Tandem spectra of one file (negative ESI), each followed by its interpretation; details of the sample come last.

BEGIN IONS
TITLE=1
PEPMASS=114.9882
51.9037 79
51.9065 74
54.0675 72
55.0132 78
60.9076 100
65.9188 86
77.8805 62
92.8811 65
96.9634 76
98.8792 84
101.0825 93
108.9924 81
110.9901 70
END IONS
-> Reads as inorganic or metal-containing ion. (p = 0.65). It comes off at 470 s. Collision energy 30.

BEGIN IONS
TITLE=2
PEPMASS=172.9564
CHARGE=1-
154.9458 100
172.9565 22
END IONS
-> Reads as inorganic or metal-containing ion. A better scan would help confirm this. (p = 0.78). It comes off at 465 s. Collision energy 30.

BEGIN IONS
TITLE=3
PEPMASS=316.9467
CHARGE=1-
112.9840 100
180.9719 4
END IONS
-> Probably not a sample metabolite as such: salt cluster ion, C5H5O10Na4-. (p = 0.89). It comes off at 469 s. Collision energy 30.

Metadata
Sample origin: Homo sapiens
MS platform: Thermo Q Exactive Plus Orbitrap
Preparation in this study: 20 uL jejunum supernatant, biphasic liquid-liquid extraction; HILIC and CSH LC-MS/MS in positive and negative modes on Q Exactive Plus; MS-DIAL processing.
This injection: material: jejunum lumen supernatant; method: HILIC, negative mode; time: time point 17; factor: Time point 17
Study: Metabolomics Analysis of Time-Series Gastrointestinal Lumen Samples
